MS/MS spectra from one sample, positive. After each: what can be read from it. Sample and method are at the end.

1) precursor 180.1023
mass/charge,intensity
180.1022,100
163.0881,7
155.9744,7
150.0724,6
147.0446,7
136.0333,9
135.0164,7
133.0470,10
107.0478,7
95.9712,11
Tentative composition C10H14NO2+. This scan alone may not settle the call. It comes off at 0.6 min.

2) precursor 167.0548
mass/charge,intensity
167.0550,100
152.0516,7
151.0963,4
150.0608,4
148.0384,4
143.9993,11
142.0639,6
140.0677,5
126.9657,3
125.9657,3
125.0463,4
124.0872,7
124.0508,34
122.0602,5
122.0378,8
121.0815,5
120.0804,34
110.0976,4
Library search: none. Formula: undetermined. It comes off at 0.6 min.

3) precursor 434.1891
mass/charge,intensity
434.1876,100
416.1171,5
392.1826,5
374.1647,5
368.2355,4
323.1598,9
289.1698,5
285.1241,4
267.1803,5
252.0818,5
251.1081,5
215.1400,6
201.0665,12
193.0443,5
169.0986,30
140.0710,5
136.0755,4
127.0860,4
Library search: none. Formula: undetermined. Low-mass fragments fit 136.0755 C8H10NO+, 127.0860 C6H11N2O+. It comes off at 0.6 min.

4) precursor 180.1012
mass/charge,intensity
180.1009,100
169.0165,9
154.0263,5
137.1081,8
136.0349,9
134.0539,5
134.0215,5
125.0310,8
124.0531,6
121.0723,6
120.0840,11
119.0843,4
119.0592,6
Tentative composition C10H14NO2+. This scan alone may not settle the call. It comes off at 0.6 min.

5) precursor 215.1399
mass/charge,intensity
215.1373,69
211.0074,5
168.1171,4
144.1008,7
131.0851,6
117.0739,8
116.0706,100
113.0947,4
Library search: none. Formula: undetermined. Low-mass fragments fit 116.0706 C5H10NO2+. It comes off at 0.7 min.

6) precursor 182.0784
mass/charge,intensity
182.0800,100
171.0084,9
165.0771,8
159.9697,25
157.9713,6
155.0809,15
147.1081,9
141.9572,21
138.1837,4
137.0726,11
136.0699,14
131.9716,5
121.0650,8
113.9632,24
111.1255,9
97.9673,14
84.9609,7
Reads as inorganic or metal-containing ion. This scan alone may not settle the call. It comes off at 0.7 min.

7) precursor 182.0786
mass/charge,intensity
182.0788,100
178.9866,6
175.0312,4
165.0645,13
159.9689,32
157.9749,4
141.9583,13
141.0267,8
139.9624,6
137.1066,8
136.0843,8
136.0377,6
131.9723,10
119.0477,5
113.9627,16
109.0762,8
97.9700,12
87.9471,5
Reads as inorganic or metal-containing ion. This scan alone may not settle the call. It comes off at 0.7 min.

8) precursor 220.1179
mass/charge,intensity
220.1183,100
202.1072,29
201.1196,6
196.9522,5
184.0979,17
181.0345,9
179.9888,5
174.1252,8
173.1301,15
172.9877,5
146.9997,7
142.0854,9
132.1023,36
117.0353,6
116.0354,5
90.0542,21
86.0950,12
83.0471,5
Likely formula C9H17NO5 ([M+H]+, ion C9H18NO5+). It comes off at 0.8 min.

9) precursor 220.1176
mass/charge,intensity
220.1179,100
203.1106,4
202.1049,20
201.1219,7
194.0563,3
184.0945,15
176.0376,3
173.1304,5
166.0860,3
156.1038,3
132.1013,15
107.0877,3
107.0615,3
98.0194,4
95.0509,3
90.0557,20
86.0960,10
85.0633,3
Ion formula C9H18NO5+; adduct and structure open. It comes off at 0.8 min.

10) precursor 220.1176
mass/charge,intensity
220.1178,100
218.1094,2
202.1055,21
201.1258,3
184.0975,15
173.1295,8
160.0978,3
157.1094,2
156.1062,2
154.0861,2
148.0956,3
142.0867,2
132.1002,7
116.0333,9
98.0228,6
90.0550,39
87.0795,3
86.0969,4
Ion formula C9H18NO5+; adduct and structure open. This scan alone may not settle the call. It comes off at 0.8 min.
Peaks:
  m/z 220.1178 C9H18NO5+ (precursor)
  m/z 154.0861 C8H12NO2+ loss of CH6O3
  m/z 142.0867 C7H12NO2+ loss of C2H6O3
  m/z 116.0333 C4H6NO3+ loss of C5H12O2
  m/z 98.0228 C4H4NO2+ loss of C5H14O3
  m/z 90.0550 C3H8NO2+ loss of C6H10O3
  m/z 87.0795 C5H11O+ loss of C4H7NO4
  m/z 86.0969 C5H12N+ loss of C4H6O5
Structure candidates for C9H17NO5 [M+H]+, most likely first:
  pantothenic acid, CC(C)(CO)C(O)C(=O)NCCC(=O)O: 0.32
  other: 0.68

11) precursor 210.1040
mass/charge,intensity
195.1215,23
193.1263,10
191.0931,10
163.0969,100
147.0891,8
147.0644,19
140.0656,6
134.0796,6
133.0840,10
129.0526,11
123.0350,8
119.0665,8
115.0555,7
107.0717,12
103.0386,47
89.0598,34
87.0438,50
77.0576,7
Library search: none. Formula: undetermined. It comes off at 0.9 min.

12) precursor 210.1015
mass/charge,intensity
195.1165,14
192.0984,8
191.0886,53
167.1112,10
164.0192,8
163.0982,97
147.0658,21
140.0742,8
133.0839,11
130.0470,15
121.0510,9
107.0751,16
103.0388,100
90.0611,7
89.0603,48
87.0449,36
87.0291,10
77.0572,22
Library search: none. Formula: undetermined. It comes off at 0.9 min.

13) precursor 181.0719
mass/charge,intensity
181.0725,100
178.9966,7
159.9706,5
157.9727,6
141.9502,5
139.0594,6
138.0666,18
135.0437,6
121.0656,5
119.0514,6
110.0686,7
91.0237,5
[M+H]+ of C7H8N4O2; best candidate, uncertain: Theobromine, Cn1cnc2c1c(=O)[nH]c(=O)n2C. It comes off at 0.9 min.

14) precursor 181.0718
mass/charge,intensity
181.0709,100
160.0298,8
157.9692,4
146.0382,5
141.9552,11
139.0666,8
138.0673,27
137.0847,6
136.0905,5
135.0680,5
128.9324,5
Tentative composition C7H9N4O2+. It comes off at 0.9 min.

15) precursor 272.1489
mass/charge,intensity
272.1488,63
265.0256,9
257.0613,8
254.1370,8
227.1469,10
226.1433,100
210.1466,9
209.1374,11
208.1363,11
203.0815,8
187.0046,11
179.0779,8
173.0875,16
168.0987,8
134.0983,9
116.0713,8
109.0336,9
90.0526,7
Likely formula C13H21NO5 ([M+H]+, ion C13H22NO5+). It comes off at 1.0 min.
Peaks:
  m/z 272.1488 C13H22NO5+ (precursor)
  m/z 226.1433 C12H20NO3+ loss of CH2O2
  m/z 116.0713 C5H10NO2+ loss of C8H12O3

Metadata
Species: Homo sapiens
Mass spectrometer: maXis impact HD
Sample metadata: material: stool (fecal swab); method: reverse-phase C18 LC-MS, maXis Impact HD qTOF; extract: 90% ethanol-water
Study: American Gut Phase 1 - Metabolomics
